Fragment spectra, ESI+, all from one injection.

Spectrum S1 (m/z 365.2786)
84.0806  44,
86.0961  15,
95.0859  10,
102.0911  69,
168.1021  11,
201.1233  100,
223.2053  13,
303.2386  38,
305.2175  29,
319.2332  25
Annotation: Tentative composition C21H37N2O3+. This scan alone may not settle the call. Confidence 0.53. Retention time: 11.3 min.
Annotated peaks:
- m/z 84.0806 C5H10N+
- m/z 86.0961 C5H12N+
- m/z 95.0859 C7H11+
- m/z 102.0911 C5H12NO+
- m/z 168.1021 C9H14NO2+
- m/z 223.2053 C15H27O+
Candidates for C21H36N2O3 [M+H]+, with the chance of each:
- CCC12CN(C(=O)CC(C)C)CC(CC)(CN(C(=O)CC(C)C)C1)C2=O, p=13%
- other, p=87%

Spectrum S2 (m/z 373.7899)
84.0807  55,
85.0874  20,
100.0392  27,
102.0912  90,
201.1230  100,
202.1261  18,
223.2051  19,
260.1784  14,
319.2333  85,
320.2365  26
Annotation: Fragments with one fitting formula: 100.0392 C4H6NO2+, 84.0807 C5H10N+. No confident formula. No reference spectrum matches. Retention time: 11.4 min.

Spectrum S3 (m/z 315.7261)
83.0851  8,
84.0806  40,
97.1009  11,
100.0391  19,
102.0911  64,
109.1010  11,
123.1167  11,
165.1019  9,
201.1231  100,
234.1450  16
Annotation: Fragments with one fitting formula: 109.1010 C8H13+, 100.0391 C4H6NO2+, 97.1009 C7H13+, 84.0806 C5H10N+, 83.0851 C6H11+. No confident formula. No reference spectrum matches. Retention time: 11.5 min.

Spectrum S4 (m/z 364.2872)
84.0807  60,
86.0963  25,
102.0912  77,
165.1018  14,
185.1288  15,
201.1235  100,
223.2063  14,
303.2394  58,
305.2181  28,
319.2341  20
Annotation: Fragments with one fitting formula: 86.0963 C5H12N+, 84.0807 C5H10N+. No confident formula. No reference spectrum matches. Retention time: 11.8 min.

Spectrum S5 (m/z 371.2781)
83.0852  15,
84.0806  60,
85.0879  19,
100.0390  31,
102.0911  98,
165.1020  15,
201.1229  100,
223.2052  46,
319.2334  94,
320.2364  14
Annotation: Fragments with one fitting formula: 100.0390 C4H6NO2+, 84.0806 C5H10N+, 83.0852 C6H11+. No confident formula. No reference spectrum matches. Retention time: 11.8 min.

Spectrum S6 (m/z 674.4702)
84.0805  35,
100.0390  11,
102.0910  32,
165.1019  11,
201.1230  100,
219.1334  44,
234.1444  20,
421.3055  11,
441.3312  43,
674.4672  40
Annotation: Ion C33H64N5O9+, likely [M+H]+ of C33H63N5O9; structure open. Confidence 0.86. Retention time: 11.8 min.
Annotated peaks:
- m/z 84.0805 C5H10N+
- m/z 100.0390 C4H6NO2+
- m/z 102.0910 C5H12NO+
- m/z 219.1334 C9H19N2O4+
- m/z 234.1444 C9H20N3O4+
- m/z 421.3055 C24H41N2O4+
- m/z 441.3312 C24H45N2O5+
- m/z 674.4672 C33H64N5O9+ precursor

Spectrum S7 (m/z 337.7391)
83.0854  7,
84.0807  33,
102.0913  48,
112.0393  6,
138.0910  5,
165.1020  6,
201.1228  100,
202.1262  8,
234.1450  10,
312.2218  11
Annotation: Fragments with one fitting formula: 112.0393 C5H6NO2+, 84.0807 C5H10N+, 83.0854 C6H11+. No confident formula. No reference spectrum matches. Retention time: 11.8 min.

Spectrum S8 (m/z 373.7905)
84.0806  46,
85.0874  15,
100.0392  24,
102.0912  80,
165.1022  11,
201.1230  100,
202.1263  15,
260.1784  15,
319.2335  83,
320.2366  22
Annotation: Fragments with one fitting formula: 100.0392 C4H6NO2+, 84.0806 C5H10N+. No confident formula. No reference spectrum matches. Retention time: 11.8 min.

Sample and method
Species: Tenacibaculum
Acquired on: impact II
Study design: Bacteria isolated from Scleractinia corals were cultured on agar or in broth and extracted, either wet or lyophilized. Extracts were tested for activity against pathogenic Vibrio, relevant to Stony Coral Tissue Loss Disease. Media, solvent and LC-MS blanks are included.
Sample: strain: Cn-5-1; extract: Lyophilized; medium: agar
Study: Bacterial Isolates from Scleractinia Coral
